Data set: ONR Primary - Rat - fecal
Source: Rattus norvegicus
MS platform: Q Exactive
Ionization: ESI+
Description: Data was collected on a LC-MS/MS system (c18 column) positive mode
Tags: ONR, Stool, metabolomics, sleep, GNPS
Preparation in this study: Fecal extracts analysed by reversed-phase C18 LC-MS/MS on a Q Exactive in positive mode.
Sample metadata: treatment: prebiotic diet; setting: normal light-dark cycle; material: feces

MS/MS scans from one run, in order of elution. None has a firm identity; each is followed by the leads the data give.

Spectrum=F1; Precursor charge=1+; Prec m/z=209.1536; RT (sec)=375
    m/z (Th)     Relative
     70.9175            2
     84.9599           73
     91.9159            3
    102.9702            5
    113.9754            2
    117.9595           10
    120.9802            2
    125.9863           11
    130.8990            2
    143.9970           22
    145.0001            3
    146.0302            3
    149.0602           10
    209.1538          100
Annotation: Ion formula C13H21O2+; adduct and structure open. A better scan would help confirm this. Some main peaks are unassigned, so the spectrum may be mixed.

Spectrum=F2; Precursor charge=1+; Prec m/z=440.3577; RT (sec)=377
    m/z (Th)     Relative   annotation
     57.0704           21      C4H9+
     62.0605            5
     71.0858           22     C5H11+
     73.0652            4     C4H9O+
     83.0858            4     C6H11+
     85.1014           24     C6H13+
     89.0598          100    C4H9O2+
    109.1012            3
    123.1166            3
    133.0859           43   C6H13O3+
    149.0963            4
    177.1126           11   C8H17O4+
    283.1736           11
    423.3283           17
Annotation: [M+NH4]+ of C22H46O7; a weak lead is CCCCCCCCCCOCCOCCOCCOCCOCCOCCO or something close to it. (p = 0.63).
Structure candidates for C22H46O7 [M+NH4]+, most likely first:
CCCCCCCCCCOCCOCCOCCOCCOCCOCCO: 0.63
CC(C)CCCCCCCOCCOCCOCCOCCOCCOCCO: 0.06
other: 0.31

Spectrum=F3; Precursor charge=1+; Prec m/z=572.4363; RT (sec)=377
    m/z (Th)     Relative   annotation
     57.0704           24      C4H9+
     71.0858           21     C5H11+
     85.1012           23     C6H13+
     87.0443            3
     89.0598          100    C4H9O2+
    117.0910            5   C6H13O2+
    133.0859           45   C6H13O3+
    177.1116           10   C8H17O4+
    229.2167            5  C14H29O2+
Annotation: [M+NH4]+ of C28H58O10; a weak lead is CCCCCCCCCCOCCOCCOCCOCCOCCOCCOCCOCCOCCO or something close to it. (p = 0.53).
Structure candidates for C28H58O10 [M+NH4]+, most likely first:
CCCCCCCCCCOCCOCCOCCOCCOCCOCCOCCOCCOCCO: 0.53
CC(C)CCCCCCCOCCOCCOCCOCCOCCOCCOCCOCCOCCO: 0.04
other: 0.43

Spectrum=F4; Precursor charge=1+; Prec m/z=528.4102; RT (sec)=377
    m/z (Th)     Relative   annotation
     57.0704           20      C4H9+
     71.0858           23     C5H11+
     73.0651            6     C4H9O+
     85.1012           27     C6H13+
     89.0598          100    C4H9O2+
    117.0911            6   C6H13O2+
    133.0861           38   C6H13O3+
    177.1122           10   C8H17O4+
Annotation: Likely CCCCCCCCCCOCCOCCOCCOCCOCCOCCOCCOCCO or a close isomer (C26H54O9, [M+NH4]+). (p = 0.71).
Structure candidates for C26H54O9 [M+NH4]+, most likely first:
CCCCCCCCCCOCCOCCOCCOCCOCCOCCOCCOCCO: 0.71
other: 0.29

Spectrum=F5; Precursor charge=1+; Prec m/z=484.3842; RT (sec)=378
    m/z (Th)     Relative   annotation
     57.0704           20      C4H9+
     71.0859           23     C5H11+
     73.0651            6     C4H9O+
     85.1013           25     C6H13+
     89.0598          100    C4H9O2+
    117.0911            5   C6H13O2+
    133.0860           46   C6H13O3+
    177.1118           12   C8H17O4+
    229.2172            8  C14H29O2+
    467.3591            8  C24H51O8+
Annotation: [M+NH4]+ of C24H50O8; a weak lead is CCCCCCCCCCOCCOCCOCCOCCOCCOCCOCCO or something close to it. (p = 0.68).
Structure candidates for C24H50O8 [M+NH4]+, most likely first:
CCCCCCCCCCOCCOCCOCCOCCOCCOCCOCCO: 0.68
other: 0.32

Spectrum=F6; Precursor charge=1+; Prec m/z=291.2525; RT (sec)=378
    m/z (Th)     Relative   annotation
     57.0703           27      C4H9+
     71.0858           29     C5H11+
     85.1014           24     C6H13+
     89.0598          100
    107.0705            3
    133.0859           17
    151.0964           21   C6H15O4+
Annotation: [M+H]+ of C16H34O4; a weak lead is 2-[2-(2-decoxyethoxy)ethoxy]ethanol, CCCCCCCCCCOCCOCCOCCO or something close to it. (p = 0.54).
Structure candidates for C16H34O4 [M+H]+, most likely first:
2-[2-(2-decoxyethoxy)ethoxy]ethanol, CCCCCCCCCCOCCOCCOCCO: 0.54
2-[2-(2-decan-2-yloxyethoxy)ethoxy]ethanol, CCCCCCCCC(C)OCCOCCOCCO: 0.04
other: 0.42

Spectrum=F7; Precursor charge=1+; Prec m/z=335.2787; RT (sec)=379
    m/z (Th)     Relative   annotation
     57.0704           23      C4H9+
     71.0859           23     C5H11+
     73.0652            4
     83.0858            4
     85.1014           25     C6H13+
     89.0598          100
    107.0706            5   C4H11O3+
    133.0860           30
    151.0967            4   C6H15O4+
    177.1122            5
    195.1231           13   C8H19O5+
    335.2797            4  precursor
Annotation: [M+H]+ of C18H38O5; a weak lead is 2-[2-[2-(2-decoxyethoxy)ethoxy]ethoxy]ethanol, CCCCCCCCCCOCCOCCOCCOCCO or something close to it. Likely class: Organooxygen compounds. (p = 0.70).
Structure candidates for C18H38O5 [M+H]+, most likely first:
2-[2-[2-(2-decoxyethoxy)ethoxy]ethoxy]ethanol, CCCCCCCCCCOCCOCCOCCOCCO: 0.70
other: 0.30

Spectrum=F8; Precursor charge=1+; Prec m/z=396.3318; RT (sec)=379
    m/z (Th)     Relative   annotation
     57.0704           20      C4H9+
     71.0859           24     C5H11+
     85.1013           31     C6H13+
     89.0599          100    C4H9O2+
    133.0860           44   C6H13O3+
    177.1126            7   C8H17O4+
    229.2166            6
    239.1493           15  C10H23O6+
    379.3048           20  C20H43O6+
Annotation: [M+NH4]+ of C20H42O6; a weak lead is 2-[2-[2-[2-(2-decoxyethoxy)ethoxy]ethoxy]ethoxy]ethanol, CCCCCCCCCCOCCOCCOCCOCCOCCO or something close to it. (p = 0.53).
Structure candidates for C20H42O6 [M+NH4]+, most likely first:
2-[2-[2-[2-(2-decoxyethoxy)ethoxy]ethoxy]ethoxy]ethanol, CCCCCCCCCCOCCOCCOCCOCCOCCO: 0.53
CCCCC(C)CCCCOCCOCCOCCOCCOCCO: 0.06
CCCCCCC(C)CCOCCOCCOCCOCCOCCO: 0.05
CC(C)CCCCCCCOCCOCCOCCOCCOCCO: 0.04
CCCCCC(C)CCCOCCOCCOCCOCCOCCO: 0.04
other: 0.28

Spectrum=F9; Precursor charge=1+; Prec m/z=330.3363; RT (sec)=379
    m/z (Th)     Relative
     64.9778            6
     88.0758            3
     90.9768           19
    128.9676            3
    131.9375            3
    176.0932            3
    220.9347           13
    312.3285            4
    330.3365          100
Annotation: Ion formula probably C20H44NO2+. A better scan would help confirm this.

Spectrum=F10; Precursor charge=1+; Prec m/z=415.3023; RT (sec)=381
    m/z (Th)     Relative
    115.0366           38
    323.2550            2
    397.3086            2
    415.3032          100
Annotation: Formula: undetermined. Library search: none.

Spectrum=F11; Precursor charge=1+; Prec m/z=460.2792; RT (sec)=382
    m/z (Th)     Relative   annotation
    120.9663            7
    145.9980           10 C2H6NNaO3P+
    176.9925           38 C3H7NaO5P+
    195.0030            6 C3H9NaO6P+
    399.2289           12 C19H37NaO5P+
    417.2380          100 C19H39NaO6P+
    418.2412           10
    460.2795           13  precursor
Annotation: A weak lead: LPE O-16:1, C21H44NO6P, [M+Na]+. (p = 0.54)

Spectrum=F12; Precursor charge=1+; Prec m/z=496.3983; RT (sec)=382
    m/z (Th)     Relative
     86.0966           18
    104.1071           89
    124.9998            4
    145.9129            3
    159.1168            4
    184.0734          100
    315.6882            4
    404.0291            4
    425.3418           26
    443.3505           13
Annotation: Small ions: 104.1071 C5H14NO+, 86.0966 C5H12N+. Commonly read as 104.1071 (choline), though other structures fit. Formula: undetermined. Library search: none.

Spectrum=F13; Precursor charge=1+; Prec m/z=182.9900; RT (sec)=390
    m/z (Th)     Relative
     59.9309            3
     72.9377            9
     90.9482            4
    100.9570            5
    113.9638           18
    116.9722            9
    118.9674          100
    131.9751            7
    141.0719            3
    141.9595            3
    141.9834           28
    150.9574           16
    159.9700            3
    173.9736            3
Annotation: Reads as inorganic or metal-containing ion. (p = 0.80)

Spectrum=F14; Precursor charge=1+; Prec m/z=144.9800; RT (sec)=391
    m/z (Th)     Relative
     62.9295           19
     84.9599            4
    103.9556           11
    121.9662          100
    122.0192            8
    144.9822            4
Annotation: Reads as inorganic or metal-containing ion. (p = 0.80)

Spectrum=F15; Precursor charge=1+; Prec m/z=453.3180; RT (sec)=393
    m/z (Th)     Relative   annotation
    115.0366           39  C3H8NaO3+
    361.2715            4 C21H38NaO3+
    453.3189          100  precursor
Annotation: C24H46NaO6+; most likely C24H46O6 as [M+Na]+. No structure assigned. (p = 0.71)

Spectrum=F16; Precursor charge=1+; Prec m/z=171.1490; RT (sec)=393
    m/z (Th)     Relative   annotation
     55.0547            4      C4H7+
     72.0447           54    C3H6NO+
     72.9374            5
     83.0856           15 C6H11+ from *C1CCCCC1
     88.9527           21
     89.0710           77   C3H9N2O+
     89.9404            3
    100.1124            3
    116.9723            3
    130.9664            8
    147.9895            2
    148.9775           20
    171.1493          100  precursor
Annotation: [M+H]+ of C9H18N2O, probably 3-Cyclohexyl-1,1-dimethylurea, CN(C)C(=O)NC1CCCCC1. (p = 0.74).
Structure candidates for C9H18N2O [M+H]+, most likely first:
3-Cyclohexyl-1,1-dimethylurea, CN(C)C(=O)NC1CCCCC1: 0.74
other: 0.26

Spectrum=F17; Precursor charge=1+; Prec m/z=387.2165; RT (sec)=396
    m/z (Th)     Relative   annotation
     56.9811            5
     95.0856           25     C7H11+
    115.9632            6
    137.0603            7    C8H9O2+
    145.1016            9    C11H13+
    193.7805            8
    197.0809          100  C10H13O4+
    237.1130           10  C13H17O4+
    303.1599            9  C18H23O4+
Annotation: Ion formula C23H31O5+; adduct and structure open. A better scan would help confirm this. (p = 0.94)

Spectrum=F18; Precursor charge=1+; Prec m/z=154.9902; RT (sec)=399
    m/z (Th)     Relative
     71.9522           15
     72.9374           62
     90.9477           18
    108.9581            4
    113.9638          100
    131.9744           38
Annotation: Reads as inorganic or metal-containing ion. (p = 0.80)

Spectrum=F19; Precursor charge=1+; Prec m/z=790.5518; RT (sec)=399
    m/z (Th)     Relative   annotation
     89.0602           18    C4H9O2+
    133.0861           14   C6H13O3+
    227.2008          100  C14H27O2+
    228.2050            5
Annotation: Likely CCCCCCCCCCCC(=O)OCCOCCOCCOCCOCCOCCOCCOCCOCCOCCOCCOCCOCCO or a close isomer (C38H76O15, [M+NH4]+). Likely class: Fatty Acyls. (p = 0.72).
Structure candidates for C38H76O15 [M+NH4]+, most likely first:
CCCCCCCCCCCC(=O)OCCOCCOCCOCCOCCOCCOCCOCCOCCOCCOCCOCCOCCO: 0.72
other: 0.28

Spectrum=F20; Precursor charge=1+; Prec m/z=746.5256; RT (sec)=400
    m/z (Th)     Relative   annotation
     89.0597           15    C4H9O2+
    133.0860           12   C6H13O3+
    227.2007          100  C14H27O2+
    228.2046            9
Annotation: Likely CCCCCCCCCCCC(=O)OCCOCCOCCOCCOCCOCCOCCOCCOCCOCCOCCOCCO or a close isomer (C36H72O14, [M+NH4]+). (p = 0.71).
Structure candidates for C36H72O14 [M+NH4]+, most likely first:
CCCCCCCCCCCC(=O)OCCOCCOCCOCCOCCOCCOCCOCCOCCOCCOCCOCCO: 0.71
other: 0.29

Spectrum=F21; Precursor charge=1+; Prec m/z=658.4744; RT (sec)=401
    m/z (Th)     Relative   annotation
     89.0598           19    C4H9O2+
    133.0862           10   C6H13O3+
    227.2008          100  C14H27O2+
    228.2047           10
Annotation: Likely CCCCCCCCCCCC(=O)OCCOCCOCCOCCOCCOCCOCCOCCOCCOCCO or a close isomer (C32H64O12, [M+NH4]+). (p = 0.75).
Structure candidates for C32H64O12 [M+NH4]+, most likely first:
CCCCCCCCCCCC(=O)OCCOCCOCCOCCOCCOCCOCCOCCOCCOCCO: 0.75
other: 0.25

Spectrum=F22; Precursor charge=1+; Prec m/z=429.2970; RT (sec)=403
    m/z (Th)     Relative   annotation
     59.0768            1
     95.0853            2     C7H11+
    106.8849            1
    113.8890            2
    115.0364            3  C3H8NaO3+
    149.0963           33   C10H13O+
    150.0991            2
    238.0023            2
    256.8865            2
    429.2974          100  precursor
Annotation: Ion formula probably C25H42NaO4+. (p = 0.67)

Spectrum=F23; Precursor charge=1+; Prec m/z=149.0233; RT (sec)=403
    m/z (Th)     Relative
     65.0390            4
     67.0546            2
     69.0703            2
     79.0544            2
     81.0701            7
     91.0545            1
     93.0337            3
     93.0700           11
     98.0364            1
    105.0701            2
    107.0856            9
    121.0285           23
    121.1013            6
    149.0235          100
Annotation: Ion formula C8H5O3+; adduct and structure open.

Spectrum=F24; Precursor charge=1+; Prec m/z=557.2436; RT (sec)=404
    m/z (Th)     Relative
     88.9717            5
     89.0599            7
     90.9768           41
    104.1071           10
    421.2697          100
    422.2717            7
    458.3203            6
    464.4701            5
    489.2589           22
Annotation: Small ions: 104.1071 C5H14NO+, 89.0599 C4H9O2+. Formula: undetermined. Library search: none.

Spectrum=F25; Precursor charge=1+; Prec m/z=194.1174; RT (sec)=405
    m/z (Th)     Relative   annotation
     58.0657           16     C3H8N+
     71.9522           19
     81.0701            6      C6H9+
     93.0699            3      C7H9+
    107.0491            3     C7H7O+
    111.9685            3
    112.9785            7
    130.9890            6
    135.0441           63    C8H7O2+
    135.1170           13    C10H15+
    177.1277            4
    194.1177          100  precursor
Annotation: C11H16NO2+; most likely C11H16NO2 as [M]+. No structure assigned. (p = 0.79).
Structure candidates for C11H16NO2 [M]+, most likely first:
(4-carboxyphenyl)methyl-trimethylazanium, C[N+](C)(C)Cc1ccc(C(=O)O)cc1: 0.48
(3-carboxyphenyl)methyl-trimethylazanium, C[N+](C)(C)Cc1cccc(C(=O)O)c1: 0.03
other: 0.49

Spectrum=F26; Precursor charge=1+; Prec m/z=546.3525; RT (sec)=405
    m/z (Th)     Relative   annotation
     57.0704           10      C4H9+
     71.0859           12     C5H11+
     80.9481            7
     85.1013            6     C6H13+
     86.0966           47    C5H12N+
     95.0858            6     C7H11+
     97.1014            3
    104.1070           28   C5H14NO+
    146.9818          100 C2H5NaO4P+
    341.3055           32  C21H41O3+
    342.3098            5
    487.2796           39 C23H45NaO7P+
    488.2870            3
    546.3531           15  precursor
Annotation: C26H54NNaO7P+; most likely C26H54NO7P as [M+Na]+. No structure assigned. (p = 1.00)

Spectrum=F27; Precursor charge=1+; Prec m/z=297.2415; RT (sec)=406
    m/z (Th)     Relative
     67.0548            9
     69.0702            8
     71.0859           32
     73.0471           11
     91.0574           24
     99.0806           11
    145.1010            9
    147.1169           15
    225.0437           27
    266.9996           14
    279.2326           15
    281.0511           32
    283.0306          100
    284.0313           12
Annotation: Reads as siloxane background ion. (p = 0.95)

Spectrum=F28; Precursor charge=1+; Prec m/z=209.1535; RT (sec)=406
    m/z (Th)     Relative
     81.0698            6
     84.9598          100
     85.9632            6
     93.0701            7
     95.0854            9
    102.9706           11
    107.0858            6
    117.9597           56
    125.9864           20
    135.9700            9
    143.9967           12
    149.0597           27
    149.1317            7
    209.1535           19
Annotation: Ion formula C13H21O2+; adduct and structure open. A better scan would help confirm this. Some main peaks are unassigned, so the spectrum may be mixed.

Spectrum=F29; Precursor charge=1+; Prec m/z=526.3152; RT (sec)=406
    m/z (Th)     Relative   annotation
     57.0704           19      C4H9+
     71.0859           14     C5H11+
     85.1012           12     C6H13+
     88.0394           69   C3H6NO2+
     95.0858           12     C7H11+
     98.9843           14     H4O4P+
    106.0500           36   C3H8NO3+
    109.1013           12     C8H13+
    155.0104           38   C3H8O5P+
    167.9799           16
    184.0739           27 C5H15NO4P+
    341.3053          100  C21H41O3+
    342.3078           12
    465.2382           19
Annotation: A weak lead: LPS 18:0, C24H48NO9P, [M+H]+. (p = 0.65)
